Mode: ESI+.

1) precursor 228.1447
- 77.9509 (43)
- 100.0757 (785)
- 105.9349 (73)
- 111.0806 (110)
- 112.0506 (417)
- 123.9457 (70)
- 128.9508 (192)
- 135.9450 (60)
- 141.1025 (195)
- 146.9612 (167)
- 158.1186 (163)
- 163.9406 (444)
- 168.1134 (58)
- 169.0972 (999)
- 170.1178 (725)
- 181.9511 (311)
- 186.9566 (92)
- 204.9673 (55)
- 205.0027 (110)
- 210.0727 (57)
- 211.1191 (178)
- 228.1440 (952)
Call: C9H18N5O2+; most likely C9H17N5O2 as [M+H]+. No structure assigned. This scan alone may not settle the call. Retention time: 85 s.
Possible structures for C9H17N5O2 [M+H]+ (probability): CC1NC(=O)C(CCCNC(=N)N)NC1=O (in silico): 0.13; CCN1C(=O)NC(=O)C1CCCN=C(N)N: 0.03; not listed: 0.84

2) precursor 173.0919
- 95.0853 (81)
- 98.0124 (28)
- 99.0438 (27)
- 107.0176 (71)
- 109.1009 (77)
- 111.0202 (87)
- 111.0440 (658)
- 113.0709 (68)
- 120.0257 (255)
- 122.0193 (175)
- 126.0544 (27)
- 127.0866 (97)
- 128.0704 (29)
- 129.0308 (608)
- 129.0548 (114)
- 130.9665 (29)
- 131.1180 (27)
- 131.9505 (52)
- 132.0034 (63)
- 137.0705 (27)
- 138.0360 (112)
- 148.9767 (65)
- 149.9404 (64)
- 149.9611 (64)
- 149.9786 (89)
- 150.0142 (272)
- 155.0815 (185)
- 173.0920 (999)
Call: Ion formula C7H13N2O3+; adduct and structure open. Retention time: 67 s.

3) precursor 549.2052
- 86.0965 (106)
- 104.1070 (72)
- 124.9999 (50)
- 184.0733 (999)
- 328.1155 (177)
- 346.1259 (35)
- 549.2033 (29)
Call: Formula candidates: C19H38N2O14P+ (score 0.09, explains 100%). Small ions: 104.1070 C5H14NO+, 86.0965 C5H12N+. Retention time: 69 s.

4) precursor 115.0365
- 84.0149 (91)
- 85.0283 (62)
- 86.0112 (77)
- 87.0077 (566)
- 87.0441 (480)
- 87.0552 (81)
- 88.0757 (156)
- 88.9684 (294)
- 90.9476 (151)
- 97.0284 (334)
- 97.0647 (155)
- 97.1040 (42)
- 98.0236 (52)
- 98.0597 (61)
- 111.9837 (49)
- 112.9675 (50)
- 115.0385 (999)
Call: No confident match or formula. Retention time: 73 s.

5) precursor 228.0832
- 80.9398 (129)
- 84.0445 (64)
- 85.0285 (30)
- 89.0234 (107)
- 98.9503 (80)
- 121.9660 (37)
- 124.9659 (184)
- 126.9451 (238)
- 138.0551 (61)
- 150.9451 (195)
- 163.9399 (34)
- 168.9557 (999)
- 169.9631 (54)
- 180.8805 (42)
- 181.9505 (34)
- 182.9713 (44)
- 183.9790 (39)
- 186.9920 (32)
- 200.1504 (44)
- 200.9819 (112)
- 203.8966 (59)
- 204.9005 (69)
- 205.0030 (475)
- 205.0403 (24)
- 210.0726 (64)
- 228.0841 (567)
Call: Small ions: 89.0234 C3H5O3+, 84.0445 C4H6NO+. Retention time: 87 s.

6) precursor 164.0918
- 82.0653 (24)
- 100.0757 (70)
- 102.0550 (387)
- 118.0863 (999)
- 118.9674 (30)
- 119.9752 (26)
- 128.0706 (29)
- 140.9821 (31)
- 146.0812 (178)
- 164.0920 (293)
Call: [M+H]+ of C6H13NO4; best candidate, uncertain: Bicine, O=C(O)CN(CCO)CCO. Class: Carboxylic acids and derivatives. Retention time: 66 s.
Possible structures for C6H13NO4 [M+H]+ (probability): Bicine, O=C(O)CN(CCO)CCO: 0.57; 2-[[(2S)-1,1-dihydroxypropan-2-yl]amino]propanoic acid, CC(NC(C)C(O)O)C(=O)O: 0.12; not listed: 0.31

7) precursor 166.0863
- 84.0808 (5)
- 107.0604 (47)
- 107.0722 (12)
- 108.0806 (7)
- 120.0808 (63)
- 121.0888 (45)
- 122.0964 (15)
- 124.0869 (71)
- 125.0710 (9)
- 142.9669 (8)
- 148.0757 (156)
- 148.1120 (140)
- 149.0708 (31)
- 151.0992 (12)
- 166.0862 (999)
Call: C9H12NO2+; most likely C9H11NO2 as [M+H]+. No structure assigned. Retention time: 88 s.

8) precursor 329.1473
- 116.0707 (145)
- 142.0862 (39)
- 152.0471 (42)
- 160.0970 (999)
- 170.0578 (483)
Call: Small ions: 160.0970 C7H14NO3+, 116.0707 C5H10NO2+. Retention time: 81 s.

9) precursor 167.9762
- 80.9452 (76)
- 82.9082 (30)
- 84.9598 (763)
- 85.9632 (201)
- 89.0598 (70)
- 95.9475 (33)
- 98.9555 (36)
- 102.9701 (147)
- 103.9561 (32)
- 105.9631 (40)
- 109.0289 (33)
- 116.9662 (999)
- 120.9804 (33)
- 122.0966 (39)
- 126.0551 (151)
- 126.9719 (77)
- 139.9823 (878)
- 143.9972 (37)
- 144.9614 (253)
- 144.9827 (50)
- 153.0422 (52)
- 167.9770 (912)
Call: Reads as inorganic or metal-containing ion. Retention time: 16 s.

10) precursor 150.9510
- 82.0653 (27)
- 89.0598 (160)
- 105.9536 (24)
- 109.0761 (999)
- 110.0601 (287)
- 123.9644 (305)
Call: No confident match or formula. Retention time: 88 s.

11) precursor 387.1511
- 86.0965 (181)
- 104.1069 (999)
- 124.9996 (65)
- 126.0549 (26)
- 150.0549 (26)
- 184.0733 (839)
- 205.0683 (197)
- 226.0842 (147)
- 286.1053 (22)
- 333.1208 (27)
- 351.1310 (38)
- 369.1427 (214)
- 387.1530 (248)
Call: Formula candidates: C15H23N4O8+ (score 0.30, explains 95%). Mass differences fit C8H13NO5 to 184.0733. Small ions: 104.1069 C5H14NO+, 86.0965 C5H12N+. Commonly read as 104.1069 (choline), though other structures fit. Retention time: 68 s.

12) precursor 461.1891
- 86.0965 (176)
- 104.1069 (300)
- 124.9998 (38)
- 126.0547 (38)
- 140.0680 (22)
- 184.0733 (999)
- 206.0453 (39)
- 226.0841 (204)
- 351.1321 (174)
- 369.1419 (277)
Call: Formula candidates: C21H30N2NaO8+ (score 0.12, explains 100%). Small ions: 104.1069 C5H14NO+, 86.0965 C5H12N+. Commonly read as 104.1069 (choline), though other structures fit. Retention time: 72 s.

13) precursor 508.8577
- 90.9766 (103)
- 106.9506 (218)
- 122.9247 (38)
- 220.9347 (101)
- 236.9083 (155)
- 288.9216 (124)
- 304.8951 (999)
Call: Reads as inorganic or metal-containing ion. Retention time: 55 s.

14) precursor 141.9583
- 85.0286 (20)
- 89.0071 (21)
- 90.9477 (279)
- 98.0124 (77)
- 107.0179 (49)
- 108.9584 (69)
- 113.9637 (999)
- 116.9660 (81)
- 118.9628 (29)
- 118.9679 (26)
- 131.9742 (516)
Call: Reads as inorganic or metal-containing ion. Retention time: 87 s.

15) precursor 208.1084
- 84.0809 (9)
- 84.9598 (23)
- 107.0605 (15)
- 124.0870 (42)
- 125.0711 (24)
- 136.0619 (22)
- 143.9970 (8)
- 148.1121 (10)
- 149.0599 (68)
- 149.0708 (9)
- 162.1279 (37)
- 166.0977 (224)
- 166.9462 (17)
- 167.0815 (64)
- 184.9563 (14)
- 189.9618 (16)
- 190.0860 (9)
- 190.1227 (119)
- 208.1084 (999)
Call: C10H14N3O2+; most likely C10H13N3O2 as [M+H]+. No structure assigned. Retention time: 90 s.

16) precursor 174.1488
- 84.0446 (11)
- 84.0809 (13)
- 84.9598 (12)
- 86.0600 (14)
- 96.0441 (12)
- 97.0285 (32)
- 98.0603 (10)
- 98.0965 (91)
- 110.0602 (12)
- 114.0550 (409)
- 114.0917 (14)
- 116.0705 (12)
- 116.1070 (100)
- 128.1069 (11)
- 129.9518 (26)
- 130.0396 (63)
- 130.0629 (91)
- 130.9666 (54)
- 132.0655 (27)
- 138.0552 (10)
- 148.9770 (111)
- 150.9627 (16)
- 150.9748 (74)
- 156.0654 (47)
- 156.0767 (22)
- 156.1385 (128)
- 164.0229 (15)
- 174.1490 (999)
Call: Ion formula C9H20NO2+; adduct and structure open. Retention time: 86 s.

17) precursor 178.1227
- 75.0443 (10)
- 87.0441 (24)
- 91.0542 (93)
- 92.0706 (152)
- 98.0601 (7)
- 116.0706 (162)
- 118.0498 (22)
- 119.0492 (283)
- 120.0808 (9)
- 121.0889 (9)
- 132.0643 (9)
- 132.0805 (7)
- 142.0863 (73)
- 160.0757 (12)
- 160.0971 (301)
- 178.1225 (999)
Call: Tentative composition C11H16NO+. Retention time: 88 s.

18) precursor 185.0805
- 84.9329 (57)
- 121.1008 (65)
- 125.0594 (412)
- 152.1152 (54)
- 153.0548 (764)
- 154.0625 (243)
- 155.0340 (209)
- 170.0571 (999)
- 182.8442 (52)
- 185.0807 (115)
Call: [M+H]+ of C9H12O4; best candidate, uncertain: 3,4,5-Trimethoxyphenol, COc1cc(O)cc(OC)c1OC. Retention time: 4 s.
Possible structures for C9H12O4 [M+H]+ (probability): 3,4,5-Trimethoxyphenol, COc1cc(O)cc(OC)c1OC: 0.50; 2,3,5-trimethoxyphenol, COc1cc(O)c(OC)c(OC)c1: 0.06; 2,4,5-trimethoxyphenol, COc1cc(OC)c(OC)cc1O: 0.06; 2,4,6-Trimethoxyphenol, COc1cc(OC)c(O)c(OC)c1: 0.05; not listed: 0.33

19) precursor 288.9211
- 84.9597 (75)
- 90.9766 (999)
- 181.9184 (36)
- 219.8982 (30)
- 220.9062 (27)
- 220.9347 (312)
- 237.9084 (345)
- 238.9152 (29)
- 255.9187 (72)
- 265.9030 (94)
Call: Reads as inorganic or metal-containing ion. Retention time: 56 s.
